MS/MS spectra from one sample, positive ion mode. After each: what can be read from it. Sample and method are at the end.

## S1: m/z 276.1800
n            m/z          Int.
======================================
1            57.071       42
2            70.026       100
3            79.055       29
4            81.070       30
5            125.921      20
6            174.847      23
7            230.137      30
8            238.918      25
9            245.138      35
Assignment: Ion formula C13H26NO5+; adduct and structure open. This scan alone may not settle the call. Eluted at 303 s.

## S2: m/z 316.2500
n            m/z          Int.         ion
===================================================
1            55.055       7            C4H7+
2            85.029       100          C4H5O2+
3            91.055       5            C7H7+
4            93.070       5            C7H9+
5            143.085      5            C11H11+ (loss of C6H23NO4)
6            257.985      5
7            316.249      48           C17H34NO4+ (precursor)
Assignment: Best ion formula, uncertain: C17H34NO4+. Eluted at 293 s.

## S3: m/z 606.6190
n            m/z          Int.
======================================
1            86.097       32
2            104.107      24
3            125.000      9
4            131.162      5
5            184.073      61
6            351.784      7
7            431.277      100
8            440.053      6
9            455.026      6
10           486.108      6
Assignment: By mass alone: 104.107 C5H14NO+, 86.097 C5H12N+. Eluted at 302 s.

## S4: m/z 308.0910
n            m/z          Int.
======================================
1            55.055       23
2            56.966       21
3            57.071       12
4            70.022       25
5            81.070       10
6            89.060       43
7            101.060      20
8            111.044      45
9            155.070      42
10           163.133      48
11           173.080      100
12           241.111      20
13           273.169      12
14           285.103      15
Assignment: By mass alone: 89.060 C4H9O2+, 81.070 C6H9+, 57.071 C4H9+, 55.055 C4H7+. Eluted at 301 s.

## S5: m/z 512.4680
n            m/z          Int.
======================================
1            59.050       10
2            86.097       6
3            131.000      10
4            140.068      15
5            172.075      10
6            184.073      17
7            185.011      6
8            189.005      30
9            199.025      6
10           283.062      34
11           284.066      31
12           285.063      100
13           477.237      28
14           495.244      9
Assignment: By mass alone: 86.097 C5H12N+, 59.050 C3H7O+. Eluted at 293 s.

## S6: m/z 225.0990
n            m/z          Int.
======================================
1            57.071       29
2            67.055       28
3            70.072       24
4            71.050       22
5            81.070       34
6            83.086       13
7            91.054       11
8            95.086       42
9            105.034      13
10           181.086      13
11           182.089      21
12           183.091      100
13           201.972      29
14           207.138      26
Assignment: Tentative formulas, best first: C9H13N4O3+ (74% of fragment height). By mass alone: 95.086 C7H11+, 91.054 C7H7+, 83.086 C6H11+, 81.070 C6H9+, 67.055 C5H7+, 57.071 C4H9+. Eluted at 297 s.

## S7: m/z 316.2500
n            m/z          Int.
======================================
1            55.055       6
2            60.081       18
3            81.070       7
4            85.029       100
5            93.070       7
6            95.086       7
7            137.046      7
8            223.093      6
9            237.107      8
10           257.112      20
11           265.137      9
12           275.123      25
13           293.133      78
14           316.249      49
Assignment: Ion formula C17H34NO4+; adduct and structure open. This scan alone may not settle the call. Eluted at 305 s.

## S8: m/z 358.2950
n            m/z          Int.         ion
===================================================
1            55.055       34           C4H7+
2            67.055       49           C5H7+
3            72.081       67           C4H10N+
4            79.055       37           C6H7+
5            81.070       64           C6H9+
6            91.055       32           C7H7+
7            93.070       47           C7H9+
8            95.086       56           C7H11+
9            107.086      35           C8H11+
10           118.086      51           C5H12NO2+
11           121.101      53           C9H13+
12           135.117      34           C10H15+
13           145.101      34           C11H13+
14           340.212      100
Assignment: Best ion formula, uncertain: C20H40NO4+. This scan alone may not settle the call. Eluted at 303 s.

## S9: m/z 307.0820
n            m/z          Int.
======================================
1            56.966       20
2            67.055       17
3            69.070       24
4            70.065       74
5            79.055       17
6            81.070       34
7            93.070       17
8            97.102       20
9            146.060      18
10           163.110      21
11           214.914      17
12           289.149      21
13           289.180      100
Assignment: By mass alone: 97.102 C7H13+, 93.070 C7H9+, 81.070 C6H9+, 79.055 C6H7+, 70.065 C4H8N+, 69.070 C5H9+, 67.055 C5H7+. Eluted at 292 s.

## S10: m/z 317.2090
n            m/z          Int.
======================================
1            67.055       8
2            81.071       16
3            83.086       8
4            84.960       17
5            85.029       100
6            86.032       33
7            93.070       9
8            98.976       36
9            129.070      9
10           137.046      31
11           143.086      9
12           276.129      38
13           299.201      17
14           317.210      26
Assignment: Ion formula C20H29O3+; adduct and structure open. This scan alone may not settle the call. Eluted at 302 s.

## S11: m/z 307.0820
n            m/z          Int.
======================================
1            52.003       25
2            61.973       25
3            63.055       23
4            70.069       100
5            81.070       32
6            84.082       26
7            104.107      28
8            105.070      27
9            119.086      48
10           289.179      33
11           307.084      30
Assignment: By mass alone: 119.086 C9H11+, 104.107 C5H14NO+, 84.082 C5H10N+, 81.070 C6H9+. Eluted at 300 s.

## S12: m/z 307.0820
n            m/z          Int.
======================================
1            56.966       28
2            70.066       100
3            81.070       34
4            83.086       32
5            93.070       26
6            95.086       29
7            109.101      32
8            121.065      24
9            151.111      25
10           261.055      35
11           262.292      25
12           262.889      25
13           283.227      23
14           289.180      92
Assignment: Best ion formula, uncertain: C16H11N4O3+. This spectrum alone may not be enough to confirm it. Eluted at 306 s.

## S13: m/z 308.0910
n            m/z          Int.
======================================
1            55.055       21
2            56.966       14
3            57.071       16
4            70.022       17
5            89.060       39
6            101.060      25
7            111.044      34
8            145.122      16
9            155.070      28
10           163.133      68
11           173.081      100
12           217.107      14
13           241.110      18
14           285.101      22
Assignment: By mass alone: 89.060 C4H9O2+, 57.071 C4H9+, 55.055 C4H7+. Eluted at 300 s.

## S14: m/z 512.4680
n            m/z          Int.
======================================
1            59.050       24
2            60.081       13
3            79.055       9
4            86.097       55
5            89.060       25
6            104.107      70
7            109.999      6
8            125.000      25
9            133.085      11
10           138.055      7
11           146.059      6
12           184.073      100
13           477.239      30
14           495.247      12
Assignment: By mass alone: 104.107 C5H14NO+, 89.060 C4H9O2+, 86.097 C5H12N+, 79.055 C6H7+, 60.081 C3H10N+, 59.050 C3H7O+. Eluted at 298 s.

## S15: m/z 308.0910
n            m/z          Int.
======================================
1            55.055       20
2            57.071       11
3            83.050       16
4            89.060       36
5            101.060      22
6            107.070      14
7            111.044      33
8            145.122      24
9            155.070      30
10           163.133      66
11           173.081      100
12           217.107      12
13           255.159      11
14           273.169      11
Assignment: Tentative formulas, best first: C10H18N3O6S+ (87% of fragment height). By mass alone: 107.070 C4H11O3+, 89.060 C4H9O2+, 57.071 C4H9+, 55.055 C4H7+. Eluted at 297 s.

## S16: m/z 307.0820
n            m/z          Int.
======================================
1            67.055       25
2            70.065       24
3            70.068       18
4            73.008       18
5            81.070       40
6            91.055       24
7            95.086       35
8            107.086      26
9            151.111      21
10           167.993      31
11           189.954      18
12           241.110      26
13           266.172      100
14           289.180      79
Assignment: Best ion formula, uncertain: C16H11N4O3+. This spectrum alone may not be enough to confirm it. Eluted at 295 s.

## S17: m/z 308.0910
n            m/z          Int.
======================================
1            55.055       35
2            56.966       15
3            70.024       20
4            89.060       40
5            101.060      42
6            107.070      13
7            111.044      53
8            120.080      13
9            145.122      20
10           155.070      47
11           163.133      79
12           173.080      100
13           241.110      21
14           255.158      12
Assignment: Tentative formulas, best first: C10H18N3O6S+ (77% of fragment height). By mass alone: 107.070 C4H11O3+, 89.060 C4H9O2+, 55.055 C4H7+. Eluted at 303 s.

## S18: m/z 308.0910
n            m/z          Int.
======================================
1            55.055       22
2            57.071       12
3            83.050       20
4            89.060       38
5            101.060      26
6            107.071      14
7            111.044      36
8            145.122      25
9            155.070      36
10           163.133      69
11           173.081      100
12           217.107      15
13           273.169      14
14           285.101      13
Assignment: Tentative formulas, best first: C10H18N3O6S+ (79% of fragment height). By mass alone: 107.071 C4H11O3+, 89.060 C4H9O2+, 57.071 C4H9+, 55.055 C4H7+. Eluted at 298 s.

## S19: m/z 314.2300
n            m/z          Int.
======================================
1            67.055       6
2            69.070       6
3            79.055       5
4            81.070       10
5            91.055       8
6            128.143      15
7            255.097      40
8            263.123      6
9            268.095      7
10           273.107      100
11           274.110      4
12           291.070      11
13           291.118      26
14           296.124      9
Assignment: Best ion formula, uncertain: C17H32NO4+. This scan alone may not settle the call. Much of the strong signal is not assigned to this ion. Eluted at 293 s.

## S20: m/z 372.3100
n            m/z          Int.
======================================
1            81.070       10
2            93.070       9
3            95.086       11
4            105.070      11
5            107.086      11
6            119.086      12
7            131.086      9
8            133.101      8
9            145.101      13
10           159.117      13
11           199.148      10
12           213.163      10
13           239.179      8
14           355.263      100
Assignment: Ion formula C21H42NO4+; adduct and structure open. This scan alone may not settle the call. Much of the strong signal is not assigned to this ion. Eluted at 303 s.

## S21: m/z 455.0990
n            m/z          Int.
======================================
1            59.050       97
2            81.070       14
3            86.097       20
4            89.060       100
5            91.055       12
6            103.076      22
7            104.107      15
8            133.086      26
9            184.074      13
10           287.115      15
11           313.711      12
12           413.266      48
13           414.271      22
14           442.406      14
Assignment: By mass alone: 104.107 C5H14NO+, 91.055 C7H7+, 89.060 C4H9O2+, 86.097 C5H12N+, 81.070 C6H9+, 59.050 C3H7O+. Eluted at 305 s.

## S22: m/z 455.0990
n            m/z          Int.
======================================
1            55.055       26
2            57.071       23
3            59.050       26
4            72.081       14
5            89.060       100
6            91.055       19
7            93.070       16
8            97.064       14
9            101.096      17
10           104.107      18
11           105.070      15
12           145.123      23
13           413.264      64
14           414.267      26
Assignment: By mass alone: 105.070 C8H9+, 104.107 C5H14NO+, 93.070 C7H9+, 91.055 C7H7+, 89.060 C4H9O2+, 72.081 C4H10N+, 59.050 C3H7O+, 57.071 C4H9+, 55.055 C4H7+. Eluted at 301 s.

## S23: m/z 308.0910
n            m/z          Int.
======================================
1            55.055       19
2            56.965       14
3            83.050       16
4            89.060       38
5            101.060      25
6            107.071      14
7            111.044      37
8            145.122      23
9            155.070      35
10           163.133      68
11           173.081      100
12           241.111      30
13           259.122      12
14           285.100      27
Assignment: By mass alone: 107.071 C4H11O3+, 89.060 C4H9O2+, 55.055 C4H7+. Eluted at 296 s.

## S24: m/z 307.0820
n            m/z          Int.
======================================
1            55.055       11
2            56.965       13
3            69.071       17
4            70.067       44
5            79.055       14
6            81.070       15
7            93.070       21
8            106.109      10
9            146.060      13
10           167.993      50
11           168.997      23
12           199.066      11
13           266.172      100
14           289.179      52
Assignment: By mass alone: 93.070 C7H9+, 81.070 C6H9+, 79.055 C6H7+, 69.071 C5H9+, 55.055 C4H7+. Eluted at 294 s.

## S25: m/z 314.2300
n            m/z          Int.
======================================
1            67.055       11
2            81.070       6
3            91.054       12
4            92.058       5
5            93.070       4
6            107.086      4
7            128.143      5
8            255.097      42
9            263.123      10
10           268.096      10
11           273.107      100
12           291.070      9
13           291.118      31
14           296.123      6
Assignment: Best ion formula, uncertain: C17H32NO4+. This scan alone may not settle the call. Much of the strong signal is not assigned to this ion. Eluted at 295 s.

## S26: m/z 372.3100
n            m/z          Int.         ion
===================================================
1            67.055       36           C5H7+
2            69.071       30           C5H9+
3            79.055       36           C6H7+
4            81.070       81           C6H9+
5            86.097       32           C5H12N+
6            93.070       100          C7H9+
7            95.086       33           C7H11+
8            104.107      30           C5H14NO+
9            105.070      84           C8H9+
10           107.086      29           C8H11+
11           137.046      49
12           157.101      40           C12H13+
13           159.117      31           C12H15+
14           185.131      30           C14H17+ (loss of C7H25NO4)
Assignment: Ion formula C21H42NO4+; adduct and structure open. This scan alone may not settle the call. Eluted at 294 s.

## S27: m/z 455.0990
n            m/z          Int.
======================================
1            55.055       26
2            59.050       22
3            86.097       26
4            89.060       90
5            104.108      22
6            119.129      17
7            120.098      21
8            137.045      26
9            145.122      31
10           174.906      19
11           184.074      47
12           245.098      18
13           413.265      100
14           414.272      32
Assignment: By mass alone: 119.129 C4H15N4+, 104.108 C5H14NO+, 89.060 C4H9O2+, 86.097 C5H12N+, 59.050 C3H7O+, 55.055 C4H7+. Eluted at 300 s.

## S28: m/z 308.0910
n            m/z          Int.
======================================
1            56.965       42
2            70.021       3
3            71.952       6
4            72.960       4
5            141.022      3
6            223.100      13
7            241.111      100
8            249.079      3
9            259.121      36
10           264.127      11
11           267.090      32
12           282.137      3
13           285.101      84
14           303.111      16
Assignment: Reads as metal adduct ion. Eluted at 293 s.

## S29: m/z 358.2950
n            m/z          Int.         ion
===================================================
1            55.055       26           C4H7+
2            67.055       71           C5H7+
3            72.081       37
4            79.055       35           C6H7+
5            81.070       100          C6H9+
6            91.055       26           C7H7+
7            93.070       29           C7H9+
8            95.086       76           C7H11+
9            109.102      26           C8H13+
10           119.086      34           C9H11+
11           121.101      29           C9H13+
12           145.102      22           C11H13+
13           163.111      35           C11H15O+ (loss of C9H25NO3)
14           340.210      78
Assignment: Best ion formula, uncertain: C20H40NO4+. This scan alone may not settle the call. Eluted at 305 s.

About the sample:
Instrument: Q Exactive
Preparation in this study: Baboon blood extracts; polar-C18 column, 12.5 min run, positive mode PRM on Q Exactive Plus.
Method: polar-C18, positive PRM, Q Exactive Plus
Run type: pooled QC
Title: Massive UTEP BB Pos PRM 04192019
